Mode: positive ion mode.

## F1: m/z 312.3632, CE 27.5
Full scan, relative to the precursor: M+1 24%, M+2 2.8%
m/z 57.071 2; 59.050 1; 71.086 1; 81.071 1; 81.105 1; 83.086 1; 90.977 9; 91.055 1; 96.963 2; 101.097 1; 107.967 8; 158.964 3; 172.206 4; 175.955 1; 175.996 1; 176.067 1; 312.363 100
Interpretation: Fragments with one fitting formula: 172.206 C11H26N+, 101.097 C6H13O+, 91.055 C7H7+, 83.086 C6H11+. Retention 1138 s.

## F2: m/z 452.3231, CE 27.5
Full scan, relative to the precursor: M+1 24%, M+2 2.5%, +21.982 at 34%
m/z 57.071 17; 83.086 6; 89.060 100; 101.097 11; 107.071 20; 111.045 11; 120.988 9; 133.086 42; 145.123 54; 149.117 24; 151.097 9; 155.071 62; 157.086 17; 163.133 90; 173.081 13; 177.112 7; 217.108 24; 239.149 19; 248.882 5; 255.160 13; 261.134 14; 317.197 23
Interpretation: [M+NH4]+ of C22H42O8, probably Bis[2-(2-butoxyethoxy)ethyl] hexandioate, CCCCOCCOCCOC(=O)CCCCC(=O)OCCOCCOCCCC. Estimated probability 0.72. Retention 1138 s.
Assigned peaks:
m/z 57.071 C4H9+ (*CCCC)
m/z 83.086 C6H11+
m/z 89.060 C4H9O2+
m/z 101.097 C6H13O+ (*CCOCCCC)
m/z 107.071 C4H11O3+
m/z 111.045 C6H7O2+
m/z 133.086 C6H13O3+
m/z 145.123 C8H17O2+ (*CCOCCOCCCC)
m/z 149.117 C7H17O3+
m/z 151.097 C6H15O4+
m/z 155.071 C8H11O3+
m/z 157.086 C8H13O3+
m/z 163.133 C8H19O3+ (*OCCOCCOCCCC)
m/z 173.081 C8H13O4+
m/z 177.112 C8H17O4+
m/z 217.108 C10H17O5+
m/z 239.149 C10H23O6+
Chance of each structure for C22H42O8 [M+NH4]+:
Bis[2-(2-butoxyethoxy)ethyl] hexandioate, CCCCOCCOCCOC(=O)CCCCC(=O)OCCOCCOCCCC: 72%
not listed: 28%

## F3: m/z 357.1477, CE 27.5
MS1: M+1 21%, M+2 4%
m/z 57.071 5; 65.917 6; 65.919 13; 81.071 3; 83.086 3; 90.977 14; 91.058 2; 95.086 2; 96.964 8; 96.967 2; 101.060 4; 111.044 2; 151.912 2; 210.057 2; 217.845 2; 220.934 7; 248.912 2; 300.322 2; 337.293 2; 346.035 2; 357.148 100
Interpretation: Fragments with one fitting formula: 111.044 C6H7O2+, 101.060 C5H9O2+, 95.086 C7H11+, 83.086 C6H11+, 81.071 C6H9+. Retention 1136 s.

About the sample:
Organism: Homo sapiens
Mass spectrometer: Thermo Q Exactive Orbitrap
Material: adipose tissue
Extract: acetonitrile phase (polar lipids)
Clinical group: healthy
This injection: sample source: Gluteal WAT; chromatography: Reversed phase; Thermo Accucore C18 (150 x 2.1mm,2.6um); extraction phase: ACN
Dataset: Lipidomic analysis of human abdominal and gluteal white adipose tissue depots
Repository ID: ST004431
